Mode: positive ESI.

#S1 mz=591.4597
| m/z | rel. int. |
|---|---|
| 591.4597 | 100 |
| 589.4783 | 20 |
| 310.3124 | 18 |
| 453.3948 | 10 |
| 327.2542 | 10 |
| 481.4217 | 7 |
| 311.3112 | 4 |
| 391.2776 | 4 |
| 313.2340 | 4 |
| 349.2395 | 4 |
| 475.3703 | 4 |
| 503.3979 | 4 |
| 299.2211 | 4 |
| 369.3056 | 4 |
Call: The ion is C34H64NaO6+. A better scan would help confirm this. tR 718 s.

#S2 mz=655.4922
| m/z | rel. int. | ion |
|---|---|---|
| 655.4931 | 100 | C39H68NaO6+ precursor |
| 589.4828 | 27 | C37H65O5+ (C2H3NaO lost) |
| 545.4532 | 12 |  |
| 355.2866 | 10 |  |
| 405.2973 | 9 |  |
| 567.4400 | 7 | C37H59O4+ (C2H9NaO2 lost) |
| 590.4830 | 7 |  |
| 377.2647 | 6 | C21H38NaO4+ |
| 427.2833 | 6 |  |
| 546.4607 | 4 |  |
| 591.4532 | 4 |  |
| 356.2878 | 3 |  |
| 109.1002 | 3 | C8H13+ |
| 211.2067 | 3 |  |
Call: Likely formula C39H68O6 ([M+Na]+, ion C39H68NaO6+). Likely class: Glycerolipids. (p = 0.83). tR 718 s.

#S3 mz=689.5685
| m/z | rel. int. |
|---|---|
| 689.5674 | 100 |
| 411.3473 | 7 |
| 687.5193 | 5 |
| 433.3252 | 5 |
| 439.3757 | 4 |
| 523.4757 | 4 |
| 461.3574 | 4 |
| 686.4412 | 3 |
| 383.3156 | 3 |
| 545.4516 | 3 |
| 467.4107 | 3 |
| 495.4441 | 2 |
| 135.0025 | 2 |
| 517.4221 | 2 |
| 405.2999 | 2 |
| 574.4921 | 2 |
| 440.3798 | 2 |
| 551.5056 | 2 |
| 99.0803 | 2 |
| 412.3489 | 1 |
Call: The ion is C41H78NaO6+. A better scan would help confirm this. tR 698 s.

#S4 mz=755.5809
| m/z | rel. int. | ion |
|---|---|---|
| 755.5792 | 100 | C45H80NaO7+ precursor |
| 689.5699 | 78 |  |
| 690.5718 | 26 |  |
| 319.2254 | 16 | C20H31O3+ |
| 605.4742 | 15 |  |
| 639.4935 | 6 | C39H68NaO5+ |
| 579.5367 | 5 |  |
| 473.3254 | 5 | C29H45O5+ |
| 691.5695 | 5 |  |
| 320.2384 | 4 |  |
| 411.3453 | 4 | C25H47O4+ |
| 433.3257 | 4 |  |
| 606.4722 | 4 |  |
Call: Tentative composition C45H80NaO7+. tR 734 s.

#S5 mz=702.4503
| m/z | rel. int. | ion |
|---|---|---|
| 184.0726 | 100 | C5H15NO4P+ |
| 702.4438 | 95 | C40H65NO7P+ precursor |
| 519.2637 | 7 |  |
| 124.9990 | 5 | C2H6O4P+ |
Call: A weak lead: LPC 32:9, C40H64NO7P, [M+H]+. (p = 0.65). tR 492 s.

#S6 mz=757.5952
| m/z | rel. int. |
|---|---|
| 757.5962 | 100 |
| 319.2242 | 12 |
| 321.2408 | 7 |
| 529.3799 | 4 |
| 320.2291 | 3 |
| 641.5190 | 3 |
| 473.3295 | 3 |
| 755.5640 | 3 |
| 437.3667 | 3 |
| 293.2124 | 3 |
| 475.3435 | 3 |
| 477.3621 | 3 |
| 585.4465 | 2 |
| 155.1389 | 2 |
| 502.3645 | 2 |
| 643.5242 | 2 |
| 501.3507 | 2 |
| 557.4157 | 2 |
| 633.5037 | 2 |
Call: Tentative composition C45H82NaO7+. A better scan would help confirm this. tR 779 s.

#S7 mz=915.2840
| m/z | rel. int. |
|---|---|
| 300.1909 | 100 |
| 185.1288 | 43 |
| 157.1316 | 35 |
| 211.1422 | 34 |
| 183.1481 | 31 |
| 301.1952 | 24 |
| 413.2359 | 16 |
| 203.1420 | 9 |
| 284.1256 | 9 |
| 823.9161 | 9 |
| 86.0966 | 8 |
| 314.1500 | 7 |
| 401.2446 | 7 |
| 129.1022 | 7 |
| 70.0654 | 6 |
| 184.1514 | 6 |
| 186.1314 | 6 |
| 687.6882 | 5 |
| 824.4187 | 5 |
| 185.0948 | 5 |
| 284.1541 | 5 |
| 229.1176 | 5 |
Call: By mass alone: 129.1022 C6H13N2O+, 86.0966 C5H12N+, 70.0654 C4H8N+. Formula: undetermined. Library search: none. tR 275 s.

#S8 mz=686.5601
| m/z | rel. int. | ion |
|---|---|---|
| 250.2523 | 100 | C17H32N+ |
| 251.2554 | 28 |  |
| 506.4907 | 21 | C33H64NO2+ |
| 268.2624 | 19 | C17H34NO+ |
| 264.2692 | 11 |  |
| 668.5515 | 8 |  |
| 238.2553 | 8 |  |
| 488.4809 | 7 | C33H62NO+ |
| 476.4886 | 6 |  |
| 184.0714 | 6 |  |
| 507.4987 | 6 |  |
| 489.4928 | 4 |  |
Call: A weak lead: HexCer 33:1;O2, C39H75NO8, [M+H]+. (p = 0.56). tR 608 s.

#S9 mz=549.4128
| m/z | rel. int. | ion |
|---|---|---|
| 549.4124 | 100 | C31H58NaO6+ precursor |
| 439.3791 | 17 |  |
| 271.1901 | 11 | C15H27O4+ |
| 461.3612 | 7 | C29H49O4+ (C2H9NaO2 lost) |
| 299.2209 | 7 | C17H31O4+ |
| 383.3150 | 7 | C23H43O4+ |
| 127.1120 | 6 | C8H15O+ |
| 293.1722 | 6 | C15H26NaO4+ |
| 440.3827 | 6 |  |
| 355.2839 | 5 | C21H39O4+ |
| 321.2017 | 3 | C17H30NaO4+ |
| 462.3639 | 3 |  |
| 155.1438 | 3 |  |
| 272.1936 | 3 |  |
| 405.2976 | 2 | C23H42NaO4+ |
| 211.2011 | 2 |  |
| 377.2673 | 2 |  |
| 384.3193 | 2 |  |
| 239.2372 | 2 | C16H31O+ |
| 327.2506 | 1 | C17H36NaO4+ |
| 300.2240 | 1 |  |
| 406.3017 | 1 |  |
Call: The ion is C31H58NaO6+. (p = 0.98). tR 675 s.

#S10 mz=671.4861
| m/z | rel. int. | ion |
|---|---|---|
| 671.4856 | 100 | C39H68NaO7+ precursor |
| 317.2096 | 18 | C20H29O3+ |
| 443.2768 | 9 | C25H40NaO5+ |
| 355.2843 | 6 | C21H39O4+ |
| 583.4320 | 6 |  |
| 318.2125 | 5 |  |
| 444.2728 | 3 |  |
| 585.4517 | 3 | C37H61O5+ (C2H7NaO2 lost) |
| 319.2225 | 3 | C18H32NaO3+ |
| 535.4020 | 3 |  |
| 356.2914 | 2 |  |
| 584.4412 | 2 |  |
| 600.4426 | 2 |  |
| 555.4061 | 2 |  |
| 561.4517 | 2 | C35H61O5+ |
| 109.1011 | 2 | C8H13+ |
| 445.2893 | 2 |  |
Call: Tentative composition C39H68NaO7+. (p = 0.56). tR 660 s.

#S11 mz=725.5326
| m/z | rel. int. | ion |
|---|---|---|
| 725.5320 | 100 | C43H74NaO7+ precursor |
| 317.2083 | 20 | C18H30NaO3+ |
| 443.2762 | 15 | C25H40NaO5+ |
| 637.4786 | 10 |  |
| 409.3298 | 9 | C25H45O4+ |
| 685.4360 | 9 |  |
| 319.2246 | 9 | C18H32NaO3+ |
| 318.2123 | 7 |  |
| 445.2866 | 5 |  |
| 638.4838 | 5 |  |
| 639.4988 | 4 | C41H67O5+ (C2H7NaO2 lost) |
| 589.4414 | 3 | C34H62NaO6+ |
Call: Likely formula C43H74O7 ([M+Na]+, ion C43H74NaO7+). Likely class: Glycerolipids. (p = 0.73). tR 690 s.

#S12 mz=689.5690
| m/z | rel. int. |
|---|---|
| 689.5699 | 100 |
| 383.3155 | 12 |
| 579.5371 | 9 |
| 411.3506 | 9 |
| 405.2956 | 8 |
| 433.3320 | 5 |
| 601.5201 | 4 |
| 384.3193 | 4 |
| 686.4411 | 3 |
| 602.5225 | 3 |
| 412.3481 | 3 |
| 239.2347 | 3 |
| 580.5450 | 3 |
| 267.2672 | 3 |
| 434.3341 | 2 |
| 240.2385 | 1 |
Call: Tentative composition C41H78NaO6+. A better scan would help confirm this. tR 730 s.

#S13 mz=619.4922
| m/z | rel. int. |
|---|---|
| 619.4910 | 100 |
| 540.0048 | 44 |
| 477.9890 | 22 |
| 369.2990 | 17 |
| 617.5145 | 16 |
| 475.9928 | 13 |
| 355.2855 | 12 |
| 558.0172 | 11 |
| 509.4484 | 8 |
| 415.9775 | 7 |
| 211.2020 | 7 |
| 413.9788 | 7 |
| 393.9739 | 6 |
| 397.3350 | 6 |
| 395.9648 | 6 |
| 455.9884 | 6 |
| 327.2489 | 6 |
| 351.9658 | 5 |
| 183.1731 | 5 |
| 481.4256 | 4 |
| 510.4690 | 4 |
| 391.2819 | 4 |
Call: The ion is C36H68NaO6+. tR 760 s.

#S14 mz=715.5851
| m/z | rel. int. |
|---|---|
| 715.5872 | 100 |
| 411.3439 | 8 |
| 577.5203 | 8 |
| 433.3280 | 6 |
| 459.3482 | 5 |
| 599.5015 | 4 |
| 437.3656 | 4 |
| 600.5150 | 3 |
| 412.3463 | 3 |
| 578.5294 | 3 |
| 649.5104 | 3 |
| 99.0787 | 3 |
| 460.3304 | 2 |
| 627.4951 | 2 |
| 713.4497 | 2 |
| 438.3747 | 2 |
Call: The ion is C43H80NaO6+. A better scan would help confirm this. tR 712 s.

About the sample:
Source given for the study: food metagenome
Acquired on: maXis
Extract: ethanol
Method: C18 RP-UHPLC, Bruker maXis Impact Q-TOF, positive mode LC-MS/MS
Material: food and beverage
Project: Global Foodomics dataset 3500
